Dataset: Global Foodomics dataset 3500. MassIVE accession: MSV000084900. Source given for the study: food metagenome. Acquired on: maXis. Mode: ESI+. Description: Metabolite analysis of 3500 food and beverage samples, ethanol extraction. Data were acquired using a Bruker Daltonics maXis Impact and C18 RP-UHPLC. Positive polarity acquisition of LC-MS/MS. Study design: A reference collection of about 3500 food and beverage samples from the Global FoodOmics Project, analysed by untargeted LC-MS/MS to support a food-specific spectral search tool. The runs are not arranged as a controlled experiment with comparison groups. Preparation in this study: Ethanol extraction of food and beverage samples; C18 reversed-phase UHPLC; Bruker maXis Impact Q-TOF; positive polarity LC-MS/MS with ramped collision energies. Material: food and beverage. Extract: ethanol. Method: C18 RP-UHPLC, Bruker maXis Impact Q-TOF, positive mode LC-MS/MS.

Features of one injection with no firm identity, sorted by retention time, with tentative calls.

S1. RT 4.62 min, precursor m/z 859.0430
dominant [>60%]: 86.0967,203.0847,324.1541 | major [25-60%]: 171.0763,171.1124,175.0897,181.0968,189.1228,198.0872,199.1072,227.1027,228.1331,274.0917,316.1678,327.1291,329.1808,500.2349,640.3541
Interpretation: Low-mass fragments fit 171.0763 C7H11N2O3+, 86.0967 C5H12N+. Possible markers: 86.0967 (leucine or isoleucine immonium). Formula: undetermined. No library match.

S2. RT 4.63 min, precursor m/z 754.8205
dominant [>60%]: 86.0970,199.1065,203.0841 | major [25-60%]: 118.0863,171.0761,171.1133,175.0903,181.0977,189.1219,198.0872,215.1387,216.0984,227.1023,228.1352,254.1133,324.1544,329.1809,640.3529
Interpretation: Low-mass fragments fit 171.1133 C8H15N2O2+, 171.0761 C7H11N2O3+, 118.0863 C5H12NO2+, 86.0970 C5H12N+. Possible markers: 86.0970 (leucine or isoleucine immonium). Formula: undetermined. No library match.

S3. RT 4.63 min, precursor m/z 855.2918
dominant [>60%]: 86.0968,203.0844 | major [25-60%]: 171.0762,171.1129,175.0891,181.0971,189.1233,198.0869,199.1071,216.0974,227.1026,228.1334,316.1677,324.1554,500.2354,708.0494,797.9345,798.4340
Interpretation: Low-mass fragments fit 171.1129 C8H15N2O2+, 171.0762 C7H11N2O3+, 86.0968 C5H12N+. Possible markers: 86.0968 (leucine or isoleucine immonium). Formula: undetermined. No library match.

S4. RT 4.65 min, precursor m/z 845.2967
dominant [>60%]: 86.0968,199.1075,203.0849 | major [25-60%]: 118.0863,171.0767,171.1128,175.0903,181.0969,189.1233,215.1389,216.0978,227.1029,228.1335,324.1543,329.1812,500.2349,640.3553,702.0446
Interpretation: Low-mass fragments fit 171.1128 C8H15N2O2+, 171.0767 C7H11N2O3+, 118.0863 C5H12NO2+, 86.0968 C5H12N+. Possible markers: 86.0968 (leucine or isoleucine immonium). Formula: undetermined. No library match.

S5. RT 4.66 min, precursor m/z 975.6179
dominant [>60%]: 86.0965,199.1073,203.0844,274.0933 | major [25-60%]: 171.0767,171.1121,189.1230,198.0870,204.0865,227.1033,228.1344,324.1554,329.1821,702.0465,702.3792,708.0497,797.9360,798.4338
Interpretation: Low-mass fragments fit 171.0767 C7H11N2O3+, 86.0965 C5H12N+. Possible markers: 86.0965 (leucine or isoleucine immonium). Formula: undetermined. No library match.

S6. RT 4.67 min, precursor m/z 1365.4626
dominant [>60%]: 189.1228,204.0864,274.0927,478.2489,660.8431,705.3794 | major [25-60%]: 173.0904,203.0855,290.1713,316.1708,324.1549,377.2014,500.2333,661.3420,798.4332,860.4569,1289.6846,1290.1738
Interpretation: Formula: undetermined. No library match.

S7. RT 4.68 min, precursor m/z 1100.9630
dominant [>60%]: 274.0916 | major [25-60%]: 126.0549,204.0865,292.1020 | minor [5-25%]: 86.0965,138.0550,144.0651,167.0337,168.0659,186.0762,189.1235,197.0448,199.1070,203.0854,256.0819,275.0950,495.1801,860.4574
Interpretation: Low-mass fragments fit 168.0659 C8H10NO3+, 138.0550 C7H8NO2+, 126.0549 C6H8NO2+, 86.0965 C5H12N+. Formula: undetermined. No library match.

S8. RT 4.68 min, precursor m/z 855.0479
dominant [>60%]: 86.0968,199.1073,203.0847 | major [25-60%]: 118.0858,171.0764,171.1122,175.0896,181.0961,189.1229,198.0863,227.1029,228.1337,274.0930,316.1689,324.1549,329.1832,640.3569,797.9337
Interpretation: Low-mass fragments fit 171.0764 C7H11N2O3+, 86.0968 C5H12N+. Possible markers: 86.0968 (leucine or isoleucine immonium). Formula: undetermined. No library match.

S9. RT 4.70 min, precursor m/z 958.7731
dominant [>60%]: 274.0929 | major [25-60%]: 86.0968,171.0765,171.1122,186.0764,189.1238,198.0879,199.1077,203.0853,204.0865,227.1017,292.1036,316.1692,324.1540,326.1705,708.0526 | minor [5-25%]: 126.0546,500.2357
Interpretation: Low-mass fragments fit 171.0765 C7H11N2O3+, 86.0968 C5H12N+. Possible markers: 86.0968 (leucine or isoleucine immonium). Formula: undetermined. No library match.

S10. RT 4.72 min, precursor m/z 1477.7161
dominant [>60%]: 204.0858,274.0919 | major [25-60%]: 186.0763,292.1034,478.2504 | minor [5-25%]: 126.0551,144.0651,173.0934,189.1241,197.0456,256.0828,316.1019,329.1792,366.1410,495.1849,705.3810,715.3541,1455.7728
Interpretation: Low-mass fragments fit 126.0551 C6H8NO2+. Formula: undetermined. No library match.

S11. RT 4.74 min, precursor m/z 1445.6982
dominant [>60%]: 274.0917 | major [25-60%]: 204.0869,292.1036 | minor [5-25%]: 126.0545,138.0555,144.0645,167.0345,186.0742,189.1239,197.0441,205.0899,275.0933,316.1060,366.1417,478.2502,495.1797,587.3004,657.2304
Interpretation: Low-mass fragments fit 138.0555 C7H8NO2+. Formula: undetermined. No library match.

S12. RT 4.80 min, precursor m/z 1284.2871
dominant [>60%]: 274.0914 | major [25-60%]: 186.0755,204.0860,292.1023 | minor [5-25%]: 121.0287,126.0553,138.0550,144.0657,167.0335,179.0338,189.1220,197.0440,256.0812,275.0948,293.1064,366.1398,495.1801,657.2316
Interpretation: Low-mass fragments fit 144.0657 C6H10NO3+, 138.0550 C7H8NO2+, 126.0553 C6H8NO2+. Formula: undetermined. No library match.

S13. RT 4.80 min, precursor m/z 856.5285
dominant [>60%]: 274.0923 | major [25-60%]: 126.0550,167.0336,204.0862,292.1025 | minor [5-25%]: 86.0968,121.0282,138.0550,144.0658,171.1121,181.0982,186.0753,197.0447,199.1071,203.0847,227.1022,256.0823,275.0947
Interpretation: Low-mass fragments fit 144.0658 C6H10NO3+, 138.0550 C7H8NO2+, 126.0550 C6H8NO2+, 86.0968 C5H12N+. Possible markers: 86.0968 (leucine or isoleucine immonium). Formula: undetermined. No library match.

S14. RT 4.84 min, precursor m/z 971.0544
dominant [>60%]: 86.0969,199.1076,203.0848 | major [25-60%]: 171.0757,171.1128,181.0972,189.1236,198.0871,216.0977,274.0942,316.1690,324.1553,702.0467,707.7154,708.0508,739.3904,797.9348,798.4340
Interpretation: Low-mass fragments fit 171.1128 C8H15N2O2+, 86.0969 C5H12N+. Possible markers: 86.0969 (leucine or isoleucine immonium). Formula: undetermined. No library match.

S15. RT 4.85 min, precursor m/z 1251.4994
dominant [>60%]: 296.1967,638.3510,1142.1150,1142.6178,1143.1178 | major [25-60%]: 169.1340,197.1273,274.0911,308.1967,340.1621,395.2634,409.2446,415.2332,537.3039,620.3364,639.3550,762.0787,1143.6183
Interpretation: Low-mass fragments fit 169.1340 C9H17N2O+. Formula: undetermined. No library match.
